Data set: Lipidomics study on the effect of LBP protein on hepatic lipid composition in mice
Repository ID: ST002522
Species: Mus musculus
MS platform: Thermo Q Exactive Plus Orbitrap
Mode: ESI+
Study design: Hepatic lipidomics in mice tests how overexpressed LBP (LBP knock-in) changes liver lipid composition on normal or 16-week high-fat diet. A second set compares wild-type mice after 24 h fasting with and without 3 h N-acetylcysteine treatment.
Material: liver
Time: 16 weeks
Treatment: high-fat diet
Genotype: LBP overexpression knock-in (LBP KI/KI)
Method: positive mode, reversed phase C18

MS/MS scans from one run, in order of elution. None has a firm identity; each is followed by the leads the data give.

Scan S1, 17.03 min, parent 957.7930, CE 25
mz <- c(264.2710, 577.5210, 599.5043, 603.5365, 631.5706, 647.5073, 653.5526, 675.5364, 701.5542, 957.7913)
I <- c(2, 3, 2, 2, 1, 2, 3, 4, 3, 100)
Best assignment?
Ion C61H106NaO6+, likely [M+Na]+ of C61H106O6; structure open.
Peaks:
- 577.5210 C35H70NaO4+
- 599.5043 C37H68NaO4+
- 603.5365 C37H72NaO4+
- 653.5526 C41H74NaO4+
- 675.5364 C43H72NaO4+
- 701.5542 C45H74NaO4+
- 957.7913 C61H106NaO6+ (precursor)

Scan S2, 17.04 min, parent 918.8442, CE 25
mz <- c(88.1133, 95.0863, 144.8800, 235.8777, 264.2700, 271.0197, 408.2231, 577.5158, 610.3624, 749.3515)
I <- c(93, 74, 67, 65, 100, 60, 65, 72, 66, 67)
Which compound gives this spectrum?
Ion formula C58H110NO6+; adduct and structure open. The selected precursor is its M+2 isotope peak.

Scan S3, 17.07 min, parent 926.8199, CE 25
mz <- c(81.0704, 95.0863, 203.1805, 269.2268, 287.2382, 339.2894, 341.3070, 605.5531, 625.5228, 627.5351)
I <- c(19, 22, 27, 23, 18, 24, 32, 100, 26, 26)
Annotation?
Tentative composition C59H108NO6+.
Peaks:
- 81.0704 C6H9+
- 95.0863 C7H11+
- 203.1805 C15H23+
- 287.2382 C20H31O+
- 341.3070 C21H41O3+
- 605.5531 C39H73O4+
- 625.5228 C41H69O4+

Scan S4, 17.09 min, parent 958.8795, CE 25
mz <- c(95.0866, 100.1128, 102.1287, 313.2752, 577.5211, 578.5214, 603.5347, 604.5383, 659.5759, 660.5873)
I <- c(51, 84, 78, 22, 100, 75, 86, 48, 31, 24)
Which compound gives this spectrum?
Ion formula C61H116NO6+; adduct and structure open. Class: Glycerolipids. This scan alone may not settle the call.
Peaks:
- 95.0866 C7H11+
- 313.2752 C19H37O3+
- 578.5214 C36H68NO4+

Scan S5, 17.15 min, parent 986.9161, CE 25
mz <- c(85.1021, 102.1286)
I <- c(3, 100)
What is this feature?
Tentative composition C63H120NO6+. Class: Glycerolipids.

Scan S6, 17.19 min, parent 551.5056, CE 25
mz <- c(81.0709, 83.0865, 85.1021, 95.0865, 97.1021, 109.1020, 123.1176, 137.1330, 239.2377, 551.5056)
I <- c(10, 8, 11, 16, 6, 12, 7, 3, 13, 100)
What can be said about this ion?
Ion formula C35H67O4+; adduct and structure open. Class: Glycerolipids.
Peaks:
- 81.0709 C6H9+
- 83.0865 C6H11+
- 85.1021 C6H13+
- 95.0865 C7H11+
- 97.1021 C7H13+
- 109.1020 C8H13+
- 123.1176 C9H15+
- 137.1330 C10H17+
- 551.5056 C35H67O4+ (precursor)

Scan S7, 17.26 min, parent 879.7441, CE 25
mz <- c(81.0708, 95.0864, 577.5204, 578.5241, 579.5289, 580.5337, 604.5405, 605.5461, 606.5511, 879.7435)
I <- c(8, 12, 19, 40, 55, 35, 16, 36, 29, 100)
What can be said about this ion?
Low-mass fragments fit 95.0864 C7H11+, 81.0708 C6H9+. The spectrum may be mixed.

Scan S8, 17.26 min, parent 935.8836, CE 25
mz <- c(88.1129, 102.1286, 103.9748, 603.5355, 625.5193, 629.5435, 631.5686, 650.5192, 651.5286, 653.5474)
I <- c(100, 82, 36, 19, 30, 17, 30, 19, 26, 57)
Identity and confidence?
Low-mass fragments fit 102.1286 C6H16N+, 88.1129 C5H14N+.

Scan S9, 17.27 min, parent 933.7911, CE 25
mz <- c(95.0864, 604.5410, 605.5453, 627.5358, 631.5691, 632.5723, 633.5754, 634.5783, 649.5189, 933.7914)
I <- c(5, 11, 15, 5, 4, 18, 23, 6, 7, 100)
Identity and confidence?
Tentative composition C59H106NaO6+.

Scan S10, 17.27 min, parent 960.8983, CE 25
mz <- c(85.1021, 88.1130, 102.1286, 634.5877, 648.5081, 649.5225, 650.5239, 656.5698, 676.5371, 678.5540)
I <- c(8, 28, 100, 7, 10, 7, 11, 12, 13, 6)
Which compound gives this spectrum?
Tentative composition C61H118NO6+. Class: Glycerolipids.
Peaks:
- 85.1021 C6H13+

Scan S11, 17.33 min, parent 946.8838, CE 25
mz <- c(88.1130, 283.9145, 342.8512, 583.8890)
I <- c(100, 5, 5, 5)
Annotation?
Tentative composition C60H116NO6+. Class: Glycerolipids.

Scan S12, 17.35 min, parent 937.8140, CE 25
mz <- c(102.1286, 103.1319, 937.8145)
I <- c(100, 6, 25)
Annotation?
Tentative composition C59H108NaO6+. The selected precursor is its M+2 isotope peak. The spectrum may be mixed.

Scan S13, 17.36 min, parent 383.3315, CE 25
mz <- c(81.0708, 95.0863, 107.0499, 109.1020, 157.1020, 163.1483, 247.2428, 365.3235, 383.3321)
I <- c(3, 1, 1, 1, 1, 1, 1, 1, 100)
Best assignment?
[M+H]+ of C27H42O; best candidate, uncertain: 3,5-cholestadien-7-one, CC(C)CCCC(C)C1CCC2C3C(=O)C=C4C=CCCC4(C)C3CCC12C. Class: Steroids and steroid derivatives.
Peaks:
- 81.0708 C6H9+
- 95.0863 C7H11+
- 107.0499 C7H7O+
- 109.1020 C8H13+
- 157.1020 C12H13+
- 365.3235 C27H41+ loss of H2O
- 383.3321 C27H43O+ (precursor)
Chance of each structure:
- 51% 3,5-cholestadien-7-one, CC(C)CCCC(C)C1CCC2C3C(=O)C=C4C=CCCC4(C)C3CCC12C as [M+H]+
- 13% CC(C)CCCC(C)C1CCC2C3=CC=C4CC(=O)CCC4(C)C3CCC21C as [M+H]+
- 4% 7-Oxocholesterol, CC(C)CCCC(C)C1CCC2C3C(=O)C=C4CC(O)CCC4(C)C3CCC12C as [M+H-H2O]+
- 4% CC(C)CCCC(C)C1CCC2C3C(C=O)=C4C=CCCC4(C)C3CCC12C as [M+H]+
- 28% something else

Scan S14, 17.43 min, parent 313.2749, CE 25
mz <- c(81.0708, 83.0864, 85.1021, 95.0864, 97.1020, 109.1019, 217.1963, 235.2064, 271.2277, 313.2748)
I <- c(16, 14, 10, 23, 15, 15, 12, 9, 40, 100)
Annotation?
Ion formula C19H37O3+; adduct and structure open. Possibly formed in the source.
Peaks:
- 81.0708 C6H9+
- 83.0864 C6H11+
- 85.1021 C6H13+
- 95.0864 C7H11+
- 97.1020 C7H13+
- 109.1019 C8H13+
- 217.1963 C16H25+ loss of C3H12O3
- 313.2748 C19H37O3+ (precursor)

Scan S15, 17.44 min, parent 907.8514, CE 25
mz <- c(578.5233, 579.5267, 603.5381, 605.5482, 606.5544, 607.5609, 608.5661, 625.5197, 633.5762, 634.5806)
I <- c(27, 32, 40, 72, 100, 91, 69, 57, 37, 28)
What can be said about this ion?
Tentative composition C57H112NO6+. The selected precursor is its M+1 isotope peak.

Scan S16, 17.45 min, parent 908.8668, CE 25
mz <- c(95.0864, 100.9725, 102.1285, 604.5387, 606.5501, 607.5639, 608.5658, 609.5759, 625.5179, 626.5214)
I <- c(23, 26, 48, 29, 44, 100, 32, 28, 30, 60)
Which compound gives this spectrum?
Tentative composition C57H114NO6+. This scan alone may not settle the call.

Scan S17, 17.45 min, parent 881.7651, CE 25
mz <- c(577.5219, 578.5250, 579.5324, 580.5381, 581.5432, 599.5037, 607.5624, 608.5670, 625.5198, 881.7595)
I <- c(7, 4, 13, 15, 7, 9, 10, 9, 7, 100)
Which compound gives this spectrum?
Ion formula C55H102NaO6+; adduct and structure open. The spectrum may be mixed.

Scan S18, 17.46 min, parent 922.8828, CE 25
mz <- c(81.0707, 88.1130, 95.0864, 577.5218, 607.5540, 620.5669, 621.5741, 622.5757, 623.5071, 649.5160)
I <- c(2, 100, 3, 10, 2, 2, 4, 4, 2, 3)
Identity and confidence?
Ion formula C58H116NO6+; adduct and structure open. Class: Glycerolipids. This scan alone may not settle the call.

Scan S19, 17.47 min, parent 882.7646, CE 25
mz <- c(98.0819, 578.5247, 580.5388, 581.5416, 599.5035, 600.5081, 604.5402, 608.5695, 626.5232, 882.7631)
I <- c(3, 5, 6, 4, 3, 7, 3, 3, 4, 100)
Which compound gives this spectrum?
Ion formula C55H102NaO6+; adduct and structure open. The selected precursor is its M+1 isotope peak. The spectrum may be mixed.

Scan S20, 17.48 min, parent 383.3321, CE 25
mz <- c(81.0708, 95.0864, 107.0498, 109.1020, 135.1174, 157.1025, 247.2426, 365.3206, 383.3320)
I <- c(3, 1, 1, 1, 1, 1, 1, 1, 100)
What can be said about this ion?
[M+H]+ of C27H42O; best candidate, uncertain: 3,5-cholestadien-7-one, CC(C)CCCC(C)C1CCC2C3C(=O)C=C4C=CCCC4(C)C3CCC12C. Class: Steroids and steroid derivatives.
Peaks:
- 81.0708 C6H9+
- 95.0864 C7H11+
- 107.0498 C7H7O+
- 109.1020 C8H13+
- 135.1174 C10H15+
- 157.1025 C12H13+
- 383.3320 C27H43O+ (precursor)
Chance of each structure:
- 51% 3,5-cholestadien-7-one, CC(C)CCCC(C)C1CCC2C3C(=O)C=C4C=CCCC4(C)C3CCC12C as [M+H]+
- 13% CC(C)CCCC(C)C1CCC2C3=CC=C4CC(=O)CCC4(C)C3CCC21C as [M+H]+
- 4% 7-Oxocholesterol, CC(C)CCCC(C)C1CCC2C3C(=O)C=C4CC(O)CCC4(C)C3CCC12C as [M+H-H2O]+
- 4% CC(C)CCCC(C)C1CCC2C3C(C=O)=C4C=CCCC4(C)C3CCC12C as [M+H]+
- 28% something else

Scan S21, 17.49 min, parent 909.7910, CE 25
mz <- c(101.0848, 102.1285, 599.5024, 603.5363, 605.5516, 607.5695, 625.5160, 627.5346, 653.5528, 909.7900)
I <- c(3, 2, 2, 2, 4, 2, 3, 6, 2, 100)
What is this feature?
Low-mass fragments fit 102.1285 C6H16N+.

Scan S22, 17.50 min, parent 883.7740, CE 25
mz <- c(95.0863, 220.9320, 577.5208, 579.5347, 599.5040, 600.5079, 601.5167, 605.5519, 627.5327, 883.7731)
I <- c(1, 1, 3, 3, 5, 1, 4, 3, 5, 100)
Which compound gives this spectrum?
Low-mass fragments fit 95.0863 C7H11+.

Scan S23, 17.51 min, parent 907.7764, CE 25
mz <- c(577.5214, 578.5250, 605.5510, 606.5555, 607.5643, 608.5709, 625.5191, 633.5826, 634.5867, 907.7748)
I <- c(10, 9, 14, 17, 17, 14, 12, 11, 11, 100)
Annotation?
Tentative composition C57H104NaO6+. The call may need more than this one scan.
Peaks:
- 605.5510 C37H74NaO4+
- 625.5191 C39H70NaO4+
- 633.5826 C39H78NaO4+
- 907.7748 C57H104NaO6+ (precursor)

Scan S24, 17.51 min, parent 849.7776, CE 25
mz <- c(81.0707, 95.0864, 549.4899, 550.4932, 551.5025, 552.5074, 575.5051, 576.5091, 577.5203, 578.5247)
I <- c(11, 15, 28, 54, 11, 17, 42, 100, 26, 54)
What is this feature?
Ion formula C53H102NO6+; adduct and structure open. The selected precursor is its M+1 isotope peak.

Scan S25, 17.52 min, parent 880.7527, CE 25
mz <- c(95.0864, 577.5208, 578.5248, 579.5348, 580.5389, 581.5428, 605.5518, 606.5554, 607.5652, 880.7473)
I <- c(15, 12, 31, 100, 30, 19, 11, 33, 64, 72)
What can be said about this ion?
Low-mass fragments fit 95.0864 C7H11+. The spectrum may be mixed.

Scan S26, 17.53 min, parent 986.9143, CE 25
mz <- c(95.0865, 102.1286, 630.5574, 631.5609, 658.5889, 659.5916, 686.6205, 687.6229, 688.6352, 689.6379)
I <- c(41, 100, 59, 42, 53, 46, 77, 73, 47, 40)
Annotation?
Tentative composition C63H120NO6+.
Peaks:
- 95.0865 C7H11+
- 631.5609 C40H73NO4+•
- 659.5916 C42H77NO4+•
- 687.6229 C44H81NO4+•
- 689.6379 C44H83NO4+•

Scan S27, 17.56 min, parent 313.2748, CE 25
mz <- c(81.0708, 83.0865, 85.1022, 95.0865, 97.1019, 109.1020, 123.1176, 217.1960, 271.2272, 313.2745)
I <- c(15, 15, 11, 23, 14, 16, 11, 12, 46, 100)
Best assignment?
Ion formula C19H37O3+; adduct and structure open. Possibly formed in the source.
Peaks:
- 81.0708 C6H9+
- 83.0865 C6H11+
- 85.1022 C6H13+
- 95.0865 C7H11+
- 97.1019 C7H13+
- 109.1020 C8H13+
- 123.1176 C9H15+
- 217.1960 C16H25+ loss of C3H12O3
- 313.2745 C19H37O3+ (precursor)

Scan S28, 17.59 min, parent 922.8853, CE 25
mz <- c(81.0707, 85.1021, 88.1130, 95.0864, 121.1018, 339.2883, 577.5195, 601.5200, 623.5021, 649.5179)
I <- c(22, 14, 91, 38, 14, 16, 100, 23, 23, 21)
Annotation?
Tentative composition C58H116NO6+.
Peaks:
- 81.0707 C6H9+
- 85.1021 C6H13+
- 95.0864 C7H11+
- 121.1018 C9H13+

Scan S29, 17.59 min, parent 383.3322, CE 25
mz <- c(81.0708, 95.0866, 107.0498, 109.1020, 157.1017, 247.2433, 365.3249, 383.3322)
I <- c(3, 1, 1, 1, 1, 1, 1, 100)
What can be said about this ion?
[M+H]+ of C27H42O; best candidate, uncertain: 3,5-cholestadien-7-one, CC(C)CCCC(C)C1CCC2C3C(=O)C=C4C=CCCC4(C)C3CCC12C. Class: Steroids and steroid derivatives.
Peaks:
- 81.0708 C6H9+
- 95.0866 C7H11+
- 107.0498 C7H7O+
- 109.1020 C8H13+
- 157.1017 C12H13+
- 247.2433 C18H31+
- 383.3322 C27H43O+ (precursor)
Chance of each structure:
- 51% 3,5-cholestadien-7-one, CC(C)CCCC(C)C1CCC2C3C(=O)C=C4C=CCCC4(C)C3CCC12C as [M+H]+
- 13% CC(C)CCCC(C)C1CCC2C3=CC=C4CC(=O)CCC4(C)C3CCC21C as [M+H]+
- 4% 7-Oxocholesterol, CC(C)CCCC(C)C1CCC2C3C(=O)C=C4CC(O)CCC4(C)C3CCC12C as [M+H-H2O]+
- 4% CC(C)CCCC(C)C1CCC2C3C(C=O)=C4C=CCCC4(C)C3CCC12C as [M+H]+
- 28% something else

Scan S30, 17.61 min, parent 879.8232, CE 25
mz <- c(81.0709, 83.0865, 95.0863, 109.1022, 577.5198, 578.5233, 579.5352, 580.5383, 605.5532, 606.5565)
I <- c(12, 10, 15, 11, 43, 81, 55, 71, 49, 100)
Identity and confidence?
Ion formula C55H108NO6+; adduct and structure open. The selected precursor is its M+1 isotope peak.

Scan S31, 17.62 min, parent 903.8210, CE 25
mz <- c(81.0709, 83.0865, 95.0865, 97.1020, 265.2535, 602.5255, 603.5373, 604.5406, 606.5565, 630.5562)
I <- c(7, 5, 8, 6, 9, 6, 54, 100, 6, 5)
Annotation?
Ion formula C57H108NO6+; adduct and structure open. The selected precursor is its M+1 isotope peak.

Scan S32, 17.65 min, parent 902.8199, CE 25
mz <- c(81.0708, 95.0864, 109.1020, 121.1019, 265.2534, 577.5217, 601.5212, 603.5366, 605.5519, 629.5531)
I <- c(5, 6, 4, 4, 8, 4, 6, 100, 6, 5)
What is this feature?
Ion formula C57H108NO6+; adduct and structure open.

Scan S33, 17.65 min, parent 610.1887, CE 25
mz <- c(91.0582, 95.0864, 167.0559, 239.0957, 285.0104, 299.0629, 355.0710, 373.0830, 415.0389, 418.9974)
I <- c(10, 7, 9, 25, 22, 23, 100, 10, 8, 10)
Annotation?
Likely siloxane background ion.

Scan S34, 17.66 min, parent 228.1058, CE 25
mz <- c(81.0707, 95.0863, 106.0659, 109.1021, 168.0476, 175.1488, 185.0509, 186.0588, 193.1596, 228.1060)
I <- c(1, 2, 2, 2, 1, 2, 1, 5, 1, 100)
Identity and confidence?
Neutral losses: C3H6 to 186.0588. Low-mass fragments fit 109.1021 C8H13+, 106.0659 C7H8N+, 95.0863 C7H11+, 81.0707 C6H9+.
